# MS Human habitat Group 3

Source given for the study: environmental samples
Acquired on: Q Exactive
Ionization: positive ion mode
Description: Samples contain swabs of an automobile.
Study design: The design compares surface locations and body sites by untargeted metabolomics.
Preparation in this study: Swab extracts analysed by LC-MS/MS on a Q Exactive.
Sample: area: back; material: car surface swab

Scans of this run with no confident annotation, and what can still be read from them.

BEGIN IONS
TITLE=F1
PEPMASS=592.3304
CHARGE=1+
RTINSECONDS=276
83.086 19 C6H11+
97.102 20 C7H13+
125.096 37
143.070 15 C7H11O3+
175.097 17 C8H15O4+
189.112 38 C9H17O4+
199.096 16 C10H15O4+
213.112 35 C11H17O4+
227.128 100 C12H19O4+
228.131 16
245.138 12 C12H21O5+
369.191 17 C19H29O7+
383.206 15 C20H31O7+
387.201 35 C19H31O8+
401.217 18 C20H33O8+
415.233 16 C21H35O8+
539.285 21 C28H43O10+ (2 H2O + NH3 lost)
557.295 17 C28H45O11+ (H2O + NH3 lost)
END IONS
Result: Ion formula probably C28H50NO12+.

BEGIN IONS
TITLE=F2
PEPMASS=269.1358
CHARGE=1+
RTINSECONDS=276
81.071 16 C6H9+
83.087 9
85.066 8
91.055 6 C7H7+
93.070 12 C7H9+
95.086 17 C7H11+
97.065 6 C6H9O+
97.102 6 C7H13+
99.081 7 C6H11O+
107.086 7 C8H11+
109.102 11 C8H13+
121.101 11 C9H13+
123.118 8
125.098 6
133.101 7
135.119 7
251.201 7
269.136 100 C12H22NaO5+ (precursor)
END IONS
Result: Ion formula probably C12H22NaO5+.

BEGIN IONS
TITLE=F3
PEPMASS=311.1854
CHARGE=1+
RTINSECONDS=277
81.070 7 C6H9+
93.070 6 C7H9+
95.086 9 C7H11+
107.086 6 C8H11+
109.101 6 C8H13+
111.044 7 C6H7O2+
127.112 9 C8H15O+
153.055 10 C8H9O3+
155.107 8 C9H15O2+
209.117 100 C12H17O3+
210.120 16
237.112 83 C13H17O4+ (C4H10O lost)
238.115 13
255.122 17 C13H19O5+ (C4H8 lost)
275.200 6
293.174 8 C17H25O4+ (H2O lost)
293.211 7
311.184 7 C17H27O5+ (precursor)
END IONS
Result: Likely formula C17H26O5 ([M+H]+, ion C17H27O5+).

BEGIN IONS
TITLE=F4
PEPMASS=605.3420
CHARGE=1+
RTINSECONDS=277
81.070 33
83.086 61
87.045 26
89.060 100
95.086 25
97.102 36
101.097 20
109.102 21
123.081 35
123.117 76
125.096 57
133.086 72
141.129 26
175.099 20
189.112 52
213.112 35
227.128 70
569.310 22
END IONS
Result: By mass alone: 123.117 C9H15+, 109.102 C8H13+, 101.097 C6H13O+, 97.102 C7H13+, 95.086 C7H11+, 89.060 C4H9O2+, 87.045 C4H7O2+, 83.086 C6H11+, 81.070 C6H9+. Commonly read as 89.060 (polyethylene glycol unit), though other structures fit. Tentative formulas, best first: C32H49N2O9+, score 0.09.

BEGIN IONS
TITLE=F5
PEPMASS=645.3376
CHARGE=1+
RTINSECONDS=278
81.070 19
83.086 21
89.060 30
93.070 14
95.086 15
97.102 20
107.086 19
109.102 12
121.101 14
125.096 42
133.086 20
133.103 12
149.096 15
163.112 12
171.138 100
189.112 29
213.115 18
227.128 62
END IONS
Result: By mass alone: 121.101 C9H13+, 109.102 C8H13+, 107.086 C8H11+, 97.102 C7H13+, 95.086 C7H11+, 93.070 C7H9+, 89.060 C4H9O2+, 83.086 C6H11+, 81.070 C6H9+. Commonly read as 89.060 (polyethylene glycol unit), though other structures fit. Tentative formulas, best first: C34H49N2O10+, score 0.12.

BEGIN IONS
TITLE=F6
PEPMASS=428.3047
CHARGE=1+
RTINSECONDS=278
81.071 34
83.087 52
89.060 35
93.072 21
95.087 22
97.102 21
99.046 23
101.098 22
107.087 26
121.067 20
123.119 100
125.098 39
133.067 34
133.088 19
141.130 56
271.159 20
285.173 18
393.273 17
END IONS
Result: By mass alone: 97.102 C7H13+, 89.060 C4H9O2+. Commonly read as 89.060 (polyethylene glycol unit), though other structures fit.

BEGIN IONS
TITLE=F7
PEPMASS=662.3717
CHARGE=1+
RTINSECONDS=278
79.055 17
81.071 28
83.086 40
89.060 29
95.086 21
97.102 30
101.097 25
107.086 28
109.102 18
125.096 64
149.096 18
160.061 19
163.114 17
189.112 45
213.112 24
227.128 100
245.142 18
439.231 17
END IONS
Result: By mass alone: 109.102 C8H13+, 107.086 C8H11+, 101.097 C6H13O+, 97.102 C7H13+, 95.086 C7H11+, 89.060 C4H9O2+, 83.086 C6H11+, 81.071 C6H9+, 79.055 C6H7+. Commonly read as 89.060 (polyethylene glycol unit), though other structures fit.

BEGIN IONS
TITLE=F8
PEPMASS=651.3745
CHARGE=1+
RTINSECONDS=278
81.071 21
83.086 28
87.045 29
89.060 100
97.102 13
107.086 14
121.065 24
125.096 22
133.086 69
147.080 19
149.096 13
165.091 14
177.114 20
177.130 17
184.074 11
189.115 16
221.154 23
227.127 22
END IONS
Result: By mass alone: 121.065 C8H9O+, 107.086 C8H11+, 97.102 C7H13+, 89.060 C4H9O2+, 87.045 C4H7O2+, 83.086 C6H11+, 81.071 C6H9+. Commonly read as 89.060 (polyethylene glycol unit), though other structures fit.

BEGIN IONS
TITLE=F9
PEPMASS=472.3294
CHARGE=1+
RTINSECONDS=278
81.071 29 C6H9+
83.086 28 C6H11+
89.060 35
93.070 10 C7H9+
95.087 13
99.046 10
99.081 13 C6H11O+
107.086 11 C8H11+
121.065 18 C8H9O+
121.102 10 C9H13+
123.117 100 C9H15+
125.096 14
127.076 12 C7H11O2+
133.065 13 C9H9O+
133.086 26
141.127 47 C9H17O+
165.091 11 C10H13O2+
437.294 12
END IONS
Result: Likely formula C25H42O7 ([M+NH4]+, ion C25H46NO7+). This scan alone may not settle the call.

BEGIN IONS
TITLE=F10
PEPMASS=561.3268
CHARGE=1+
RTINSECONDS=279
83.086 71 C6H11+
97.102 66 C7H13+
107.086 22 C8H11+
111.081 36 C7H11O+
125.096 100
157.086 23 C8H13O3+
175.097 58 C8H15O4+
189.112 96 C9H17O4+
213.112 51 C11H17O4+
227.128 91 C12H19O4+
245.138 32 C12H21O5+
355.211 37 C19H31O6+
369.227 24 C20H33O6+
373.222 39 C19H33O7+
387.238 29 C20H35O7+
401.217 29 C20H33O8+
525.305 30 C28H45O9+ (2 H2O lost)
543.316 22 C28H47O10+ (H2O lost)
END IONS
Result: Ion formula probably C28H49O11+.

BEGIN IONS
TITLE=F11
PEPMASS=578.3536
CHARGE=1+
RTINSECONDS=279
83.086 55 C6H11+
97.102 54 C7H13+
111.081 31 C7H11O+
125.096 89
157.086 22 C8H13O3+
171.102 21 C9H15O3+
175.097 55 C8H15O4+
189.112 94 C9H17O4+
213.112 54 C11H17O4+
227.128 100 C12H19O4+
245.138 41 C12H21O5+
355.211 47 C19H31O6+
369.227 27 C20H33O6+
373.222 55 C19H33O7+
387.238 34 C20H35O7+
401.217 38 C20H33O8+
525.306 41 C28H45O9+ (2 H2O + NH3 lost)
543.316 37 C28H47O10+ (H2O + NH3 lost)
END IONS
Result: Ion formula probably C28H52NO11+.

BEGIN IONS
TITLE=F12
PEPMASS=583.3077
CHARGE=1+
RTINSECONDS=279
81.070 3 C6H9+
83.086 5 C6H11+
97.102 4 C7H13+
107.086 3 C8H11+
111.081 2 C7H11O+
125.096 8
183.100 4 C8H16NaO3+
189.112 4 C9H17O4+
197.079 4 C8H14NaO4+
211.094 9 C9H16NaO4+
213.112 3 C11H17O4+
227.128 7 C12H19O4+
395.204 14 C19H32NaO7+
396.207 3
409.220 8 C20H34NaO7+
423.199 5 C20H32NaO8+
437.213 2 C21H34NaO8+
583.309 100 C28H48NaO11+ (precursor)
END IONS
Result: Ion formula probably C28H48NaO11+.

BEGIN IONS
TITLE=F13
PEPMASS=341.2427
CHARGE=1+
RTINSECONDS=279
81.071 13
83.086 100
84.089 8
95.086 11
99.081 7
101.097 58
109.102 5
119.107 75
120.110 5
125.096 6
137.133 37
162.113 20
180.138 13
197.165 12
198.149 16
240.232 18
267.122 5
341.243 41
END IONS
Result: Tentative formulas, best first: C18H33N2O4+, score 0.67. Top candidate: [M+H]+ of C18H32N2O4. Under C18H33N2O4+: peaks explained: 240.232 C15H30NO+, 198.149 C11H20NO2+, 197.165 C11H21N2O+, 180.138 C11H18NO+, 162.113 C7H16NO3+, 137.133 C10H17+, 119.107 C6H15O2+, 109.102 C8H13+, 101.097 C6H13O+, 99.081 C6H11O+, 95.086 C7H11+, 83.086 C6H11+, 81.071 C6H9+.

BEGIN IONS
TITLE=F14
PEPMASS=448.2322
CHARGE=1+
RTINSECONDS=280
81.034 4 C5H5O+
81.071 4
83.086 84 C6H11+
97.065 3
101.097 49 C6H13O+
107.086 4 C8H11+
111.044 3
119.107 4
127.075 8 C7H11O2+
133.065 100 C9H9O+
134.068 12
151.075 5 C9H11O2+
163.097 13 C7H15O4+
263.185 5 C13H27O5+
279.123 8 C15H19O5+
297.133 29 C15H21O6+
298.136 6
407.263 5
END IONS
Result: Likely formula C24H30O7 ([M+NH4]+, ion C24H34NO7+).

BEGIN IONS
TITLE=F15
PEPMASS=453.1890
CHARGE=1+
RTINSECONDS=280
81.071 10 C6H9+
83.086 13 C6H11+
89.060 9
93.071 6 C7H9+
95.086 8 C7H11+
99.045 8 C5H7O2+
101.098 4
107.086 8 C8H11+
109.102 9 C8H13+
119.086 5 C9H11+
121.101 6 C9H13+
123.081 4
123.117 11 C9H15+
125.096 6
127.112 6 C8H15O+
133.088 7
149.096 4 C10H13O+
453.188 100 C24H30NaO7+ (precursor)
END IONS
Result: Likely formula C24H30O7 ([M+Na]+, ion C24H30NaO7+). This ion alone may not settle the call.

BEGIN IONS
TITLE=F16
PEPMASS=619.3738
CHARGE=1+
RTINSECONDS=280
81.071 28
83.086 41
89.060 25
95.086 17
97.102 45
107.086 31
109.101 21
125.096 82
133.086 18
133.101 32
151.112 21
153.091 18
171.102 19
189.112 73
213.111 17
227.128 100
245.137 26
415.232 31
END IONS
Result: By mass alone: 109.101 C8H13+, 107.086 C8H11+, 97.102 C7H13+, 95.086 C7H11+, 89.060 C4H9O2+, 83.086 C6H11+, 81.071 C6H9+. Commonly read as 89.060 (polyethylene glycol unit), though other structures fit.

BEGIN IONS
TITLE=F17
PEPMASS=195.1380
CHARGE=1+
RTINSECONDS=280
81.071 11 C6H9+
89.061 11
93.071 16
95.086 46 C7H11+
107.086 18 C8H11+ (C4H8O2 lost)
109.102 100 C8H13+ (C4H6O2 lost)
110.105 12
111.081 42 C7H11O+ (C5H8O lost)
121.101 13 C9H13+ (C3H6O2 lost)
123.117 12 C9H15+ (C3H4O2 lost)
125.096 30
135.117 11 C10H15+ (C2H4O2 lost)
139.075 34 C8H11O2+ (C4H8 lost)
149.133 57 C11H17+ (CH2O2 lost)
150.136 8
151.148 21 C11H19+ (CO2 lost)
167.143 40 C11H19O+ (CO lost)
195.141 23
END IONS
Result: Likely formula C12H18O2 ([M+H]+, ion C12H19O2+).

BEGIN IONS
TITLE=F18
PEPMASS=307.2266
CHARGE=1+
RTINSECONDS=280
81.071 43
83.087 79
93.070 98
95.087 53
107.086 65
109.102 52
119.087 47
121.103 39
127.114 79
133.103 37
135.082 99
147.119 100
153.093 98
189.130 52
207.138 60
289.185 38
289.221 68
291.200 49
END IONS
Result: Composition C19H31O3+; not identified further. This ion alone may not settle the call. Much of the strong signal is not assigned to this ion.

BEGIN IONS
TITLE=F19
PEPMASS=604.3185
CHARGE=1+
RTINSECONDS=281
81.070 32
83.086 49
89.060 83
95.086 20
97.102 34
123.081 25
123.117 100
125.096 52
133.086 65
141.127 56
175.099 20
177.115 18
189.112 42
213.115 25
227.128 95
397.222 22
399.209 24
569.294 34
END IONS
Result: By mass alone: 123.117 C9H15+, 97.102 C7H13+, 95.086 C7H11+, 89.060 C4H9O2+, 83.086 C6H11+, 81.070 C6H9+. Commonly read as 89.060 (polyethylene glycol unit), though other structures fit.

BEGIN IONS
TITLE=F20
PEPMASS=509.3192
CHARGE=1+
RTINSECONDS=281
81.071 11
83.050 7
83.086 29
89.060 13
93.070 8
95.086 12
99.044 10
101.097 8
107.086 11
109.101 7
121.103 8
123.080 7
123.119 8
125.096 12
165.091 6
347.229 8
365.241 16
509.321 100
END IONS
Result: By mass alone: 109.101 C8H13+, 107.086 C8H11+, 101.097 C6H13O+, 99.044 C5H7O2+, 95.086 C7H11+, 93.070 C7H9+, 89.060 C4H9O2+, 83.086 C6H11+, 83.050 C5H7O+, 81.071 C6H9+. Commonly read as 89.060 (polyethylene glycol unit), though other structures fit.

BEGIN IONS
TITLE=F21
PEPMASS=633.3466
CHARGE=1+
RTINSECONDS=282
83.086 23 C6H11+
89.060 14 C4H9O2+
97.102 39 C7H13+
107.086 17 C8H11+
109.102 25 C8H13+
125.096 61
171.102 14 C9H15O3+
173.118 18 C9H17O3+
189.112 67 C9H17O4+
227.128 100 C12H19O4+
228.131 16
245.142 15
397.222 16 C21H33O7+
399.237 16 C21H35O7+
415.232 22 C21H35O8+
427.232 23 C22H35O8+
445.244 25 C22H37O9+
569.332 13 C30H49O10+ (CH2O2 + H2O lost)
END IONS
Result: Ion formula probably C31H53O13+. This ion alone may not settle the call.

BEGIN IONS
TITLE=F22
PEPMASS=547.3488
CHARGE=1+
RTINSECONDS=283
79.055 14 C6H7+
83.086 20 C6H11+
97.102 65 C7H13+
107.086 23 C8H11+
125.096 100
143.107 22 C8H15O2+
153.091 12 C9H13O2+
171.102 12 C9H15O3+
189.112 77 C9H17O4+
217.143 17 C11H21O4+
227.128 24 C12H19O4+
245.138 19 C12H21O5+
359.243 24 C19H35O6+
369.227 27 C20H33O6+
387.237 55 C20H35O7+
388.241 14
529.337 13 C28H49O9+ (H2O lost)
547.347 28 C28H51O10+ (precursor)
END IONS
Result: Likely formula C28H50O10 ([M+H]+, ion C28H51O10+).

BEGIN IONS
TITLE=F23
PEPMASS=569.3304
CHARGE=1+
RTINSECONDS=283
81.070 6 C6H9+
83.086 10 C6H11+
89.060 8 C4H9O2+
97.102 11 C7H13+
101.060 9 C5H9O2+
101.097 4 C6H13O+
107.086 8 C8H11+
109.101 5 C8H13+
125.096 15
153.091 4 C9H13O2+
181.122 4 C11H17O2+
183.100 7 C8H16NaO3+
189.112 8 C9H17O4+
211.094 7 C9H16NaO4+
227.127 11 C12H19O4+
381.225 13 C19H34NaO6+
409.220 16 C20H34NaO7+
569.330 100 C28H50NaO10+ (precursor)
END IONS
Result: Likely formula C28H50O10 ([M+Na]+, ion C28H50NaO10+). This ion alone may not settle the call.

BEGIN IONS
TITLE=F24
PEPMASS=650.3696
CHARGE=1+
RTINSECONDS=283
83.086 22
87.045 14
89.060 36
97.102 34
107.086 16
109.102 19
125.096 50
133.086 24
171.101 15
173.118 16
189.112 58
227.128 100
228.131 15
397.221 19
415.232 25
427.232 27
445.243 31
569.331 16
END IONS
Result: By mass alone: 173.118 C9H17O3+, 109.102 C8H13+, 107.086 C8H11+, 97.102 C7H13+, 89.060 C4H9O2+, 87.045 C4H7O2+, 83.086 C6H11+. Commonly read as 89.060 (polyethylene glycol unit), though other structures fit.

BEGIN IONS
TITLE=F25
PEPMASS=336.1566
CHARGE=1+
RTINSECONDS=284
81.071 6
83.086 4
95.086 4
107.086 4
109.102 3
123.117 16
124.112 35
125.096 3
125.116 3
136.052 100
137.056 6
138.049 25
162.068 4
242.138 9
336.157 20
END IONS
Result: By mass alone: 124.112 C8H14N+, 123.117 C9H15+, 81.071 C6H9+. Tentative formulas, best first: C14H27NO6P+, score 0.37.
